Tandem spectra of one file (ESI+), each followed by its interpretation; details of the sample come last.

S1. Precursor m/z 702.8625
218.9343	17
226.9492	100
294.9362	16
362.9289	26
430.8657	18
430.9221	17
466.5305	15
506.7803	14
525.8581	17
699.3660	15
Reads as salt cluster ion (C7H14O21P2Na9+). A better scan would help confirm this. Retention time: 10.2 min.

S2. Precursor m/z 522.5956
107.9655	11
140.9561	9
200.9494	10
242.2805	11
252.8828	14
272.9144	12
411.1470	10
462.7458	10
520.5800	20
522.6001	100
Ion formula probably C36H76N+. A better scan would help confirm this. Retention time: 11.3 min.

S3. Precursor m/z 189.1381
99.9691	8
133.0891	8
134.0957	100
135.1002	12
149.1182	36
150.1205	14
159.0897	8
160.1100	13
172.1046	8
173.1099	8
Ion formula probably C12H17N2+. Retention time: 10.5 min.
Annotated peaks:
  159.0897: C10H11N2+
  134.0957: C9H12N+

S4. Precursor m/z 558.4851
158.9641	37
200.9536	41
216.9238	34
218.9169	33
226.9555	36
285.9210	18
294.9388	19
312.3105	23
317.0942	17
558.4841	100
Ion formula probably C34H65NNaO3+. Another ion of the same compound would help confirm this. Much of the strong signal is not assigned to this ion. Retention time: 10.8 min.

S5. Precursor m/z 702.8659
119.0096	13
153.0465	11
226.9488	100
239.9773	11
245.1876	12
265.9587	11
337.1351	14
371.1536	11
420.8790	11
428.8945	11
Reads as salt cluster ion (C7H14O21P2Na9+). A better scan would help confirm this. Retention time: 9.8 min.

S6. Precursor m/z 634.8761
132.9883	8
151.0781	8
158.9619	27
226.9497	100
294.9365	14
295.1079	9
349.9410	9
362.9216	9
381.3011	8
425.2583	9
Likely inorganic or metal-containing ion. A better scan would help confirm this. Retention time: 10.3 min.

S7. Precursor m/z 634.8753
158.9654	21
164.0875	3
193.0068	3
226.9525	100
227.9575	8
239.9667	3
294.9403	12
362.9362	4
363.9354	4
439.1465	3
Likely inorganic or metal-containing ion. Retention time: 11.4 min.

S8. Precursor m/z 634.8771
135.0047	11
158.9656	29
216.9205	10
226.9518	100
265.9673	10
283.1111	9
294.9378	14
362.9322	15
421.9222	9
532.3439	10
Likely inorganic or metal-containing ion. A better scan would help confirm this. Retention time: 10.9 min.

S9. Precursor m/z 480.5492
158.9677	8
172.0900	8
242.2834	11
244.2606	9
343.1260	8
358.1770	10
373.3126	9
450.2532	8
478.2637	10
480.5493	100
Ion formula probably C33H70N+. Retention time: 9.8 min.

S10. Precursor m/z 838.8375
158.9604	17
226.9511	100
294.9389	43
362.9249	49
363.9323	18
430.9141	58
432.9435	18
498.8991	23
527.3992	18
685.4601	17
Reads as salt cluster ion (C9H8O17F12P2Na7+). A better scan would help confirm this. Retention time: 10.9 min.

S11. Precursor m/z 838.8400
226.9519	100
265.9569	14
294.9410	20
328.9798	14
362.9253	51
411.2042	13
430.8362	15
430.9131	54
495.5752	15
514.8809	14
Reads as salt cluster ion (C9H8O17F12P2Na7+). A better scan would help confirm this. Retention time: 10.6 min.

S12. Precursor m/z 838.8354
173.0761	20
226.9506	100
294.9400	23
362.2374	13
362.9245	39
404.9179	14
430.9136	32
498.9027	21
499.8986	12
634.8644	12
Reads as salt cluster ion (C12H12O24Na13+). A better scan would help confirm this. Retention time: 12.0 min.

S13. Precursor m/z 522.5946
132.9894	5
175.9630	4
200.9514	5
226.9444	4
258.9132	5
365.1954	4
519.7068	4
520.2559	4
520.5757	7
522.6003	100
Ion formula probably C36H76N+. A better scan would help confirm this. Retention time: 11.4 min.

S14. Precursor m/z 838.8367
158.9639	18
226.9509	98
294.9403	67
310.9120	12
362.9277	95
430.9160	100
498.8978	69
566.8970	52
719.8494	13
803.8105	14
Reads as salt cluster ion (C12H12O24Na13+). A better scan would help confirm this. Retention time: 11.5 min.

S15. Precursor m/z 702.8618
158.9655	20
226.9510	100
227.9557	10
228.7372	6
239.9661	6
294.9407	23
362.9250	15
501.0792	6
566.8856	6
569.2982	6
Reads as salt cluster ion (C7H14O21P2Na9+). A better scan would help confirm this. Retention time: 12.0 min.

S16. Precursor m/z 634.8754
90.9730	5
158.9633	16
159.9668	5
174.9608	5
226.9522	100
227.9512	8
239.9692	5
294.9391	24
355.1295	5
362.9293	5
Likely inorganic or metal-containing ion. Retention time: 12.0 min.

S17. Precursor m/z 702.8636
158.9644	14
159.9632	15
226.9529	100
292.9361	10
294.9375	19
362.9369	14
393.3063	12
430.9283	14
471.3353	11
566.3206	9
Reads as salt cluster ion (C7H14O21P2Na9+). A better scan would help confirm this. Retention time: 10.6 min.

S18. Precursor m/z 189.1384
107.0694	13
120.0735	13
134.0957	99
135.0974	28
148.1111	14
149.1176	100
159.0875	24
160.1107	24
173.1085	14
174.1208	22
Ion formula probably C12H17N2+. A better scan would help confirm this. Much of the strong signal is not assigned to this ion. Retention time: 10.5 min.

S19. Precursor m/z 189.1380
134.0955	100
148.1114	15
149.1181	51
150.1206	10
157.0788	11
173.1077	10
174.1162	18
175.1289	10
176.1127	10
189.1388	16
Ion formula probably C12H17N2+. Retention time: 11.0 min.
Annotated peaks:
  189.1388: precursor
  173.1077: C11H13N2+
  148.1114: C10H14N+
  134.0955: C9H12N+

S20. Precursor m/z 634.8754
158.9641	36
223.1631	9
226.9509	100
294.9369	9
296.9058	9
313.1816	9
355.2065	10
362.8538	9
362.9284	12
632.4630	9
Likely inorganic or metal-containing ion. A better scan would help confirm this. Retention time: 10.3 min.

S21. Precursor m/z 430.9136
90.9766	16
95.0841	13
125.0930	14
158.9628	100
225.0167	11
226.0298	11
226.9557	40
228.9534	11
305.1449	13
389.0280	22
Likely inorganic or metal-containing ion. A better scan would help confirm this. Retention time: 11.1 min.

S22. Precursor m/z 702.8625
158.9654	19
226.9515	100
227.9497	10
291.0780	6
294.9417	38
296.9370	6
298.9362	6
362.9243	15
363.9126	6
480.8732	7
Reads as salt cluster ion (C7H14O21P2Na9+). A better scan would help confirm this. Retention time: 11.4 min.

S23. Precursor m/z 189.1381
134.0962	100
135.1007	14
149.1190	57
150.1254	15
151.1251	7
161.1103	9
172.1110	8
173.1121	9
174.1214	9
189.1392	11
The ion is C12H17N2+. A better scan would help confirm this. Retention time: 11.6 min.
Annotated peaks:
  189.1392: precursor
  172.1110: C12H14N+
  134.0962: C9H12N+

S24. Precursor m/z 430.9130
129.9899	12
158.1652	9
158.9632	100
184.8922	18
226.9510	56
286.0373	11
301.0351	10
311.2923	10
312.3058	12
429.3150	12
Likely inorganic or metal-containing ion. A better scan would help confirm this. Retention time: 11.6 min.

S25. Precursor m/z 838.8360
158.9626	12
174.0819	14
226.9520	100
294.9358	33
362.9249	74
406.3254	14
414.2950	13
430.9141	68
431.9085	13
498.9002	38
Reads as salt cluster ion (C12H12O24Na13+). A better scan would help confirm this. Retention time: 12.0 min.

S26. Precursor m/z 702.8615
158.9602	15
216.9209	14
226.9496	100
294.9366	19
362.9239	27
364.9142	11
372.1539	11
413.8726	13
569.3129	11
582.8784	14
Reads as salt cluster ion (C7H14O21P2Na9+). A better scan would help confirm this. Retention time: 10.4 min.

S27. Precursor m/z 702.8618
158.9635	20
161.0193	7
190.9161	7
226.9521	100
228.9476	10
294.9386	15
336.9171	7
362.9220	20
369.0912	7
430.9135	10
Reads as salt cluster ion (C7H14O21P2Na9+). A better scan would help confirm this. Retention time: 12.0 min.

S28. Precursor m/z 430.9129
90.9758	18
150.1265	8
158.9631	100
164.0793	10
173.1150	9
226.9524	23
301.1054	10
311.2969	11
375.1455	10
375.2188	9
Likely inorganic or metal-containing ion. Retention time: 11.6 min.

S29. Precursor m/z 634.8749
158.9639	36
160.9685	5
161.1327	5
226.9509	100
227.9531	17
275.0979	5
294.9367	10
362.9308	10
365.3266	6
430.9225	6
Likely inorganic or metal-containing ion. Retention time: 12.5 min.

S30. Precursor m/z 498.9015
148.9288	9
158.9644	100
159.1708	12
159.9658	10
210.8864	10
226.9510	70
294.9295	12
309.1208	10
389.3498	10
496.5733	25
Likely inorganic or metal-containing ion. A better scan would help confirm this. Retention time: 11.0 min.

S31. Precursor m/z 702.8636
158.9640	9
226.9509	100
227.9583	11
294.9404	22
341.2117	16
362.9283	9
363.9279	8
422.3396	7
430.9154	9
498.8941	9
Reads as salt cluster ion (C7H14O21P2Na9+). A better scan would help confirm this. Retention time: 10.9 min.

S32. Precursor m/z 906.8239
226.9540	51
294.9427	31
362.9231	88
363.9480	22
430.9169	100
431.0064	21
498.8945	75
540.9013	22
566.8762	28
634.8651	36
Reads as salt cluster ion (C13H13O26Na14+). A better scan would help confirm this. Retention time: 12.4 min.

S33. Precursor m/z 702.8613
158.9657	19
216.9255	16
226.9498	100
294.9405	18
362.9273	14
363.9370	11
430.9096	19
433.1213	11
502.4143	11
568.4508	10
Reads as salt cluster ion (C7H14O21P2Na9+). A better scan would help confirm this. Retention time: 10.6 min.

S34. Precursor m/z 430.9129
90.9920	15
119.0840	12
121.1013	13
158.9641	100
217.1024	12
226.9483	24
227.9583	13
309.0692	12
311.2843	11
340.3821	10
Likely inorganic or metal-containing ion. A better scan would help confirm this. Retention time: 9.9 min.

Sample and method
Sample origin: Acropora yongei
MS platform: maXis
Preparation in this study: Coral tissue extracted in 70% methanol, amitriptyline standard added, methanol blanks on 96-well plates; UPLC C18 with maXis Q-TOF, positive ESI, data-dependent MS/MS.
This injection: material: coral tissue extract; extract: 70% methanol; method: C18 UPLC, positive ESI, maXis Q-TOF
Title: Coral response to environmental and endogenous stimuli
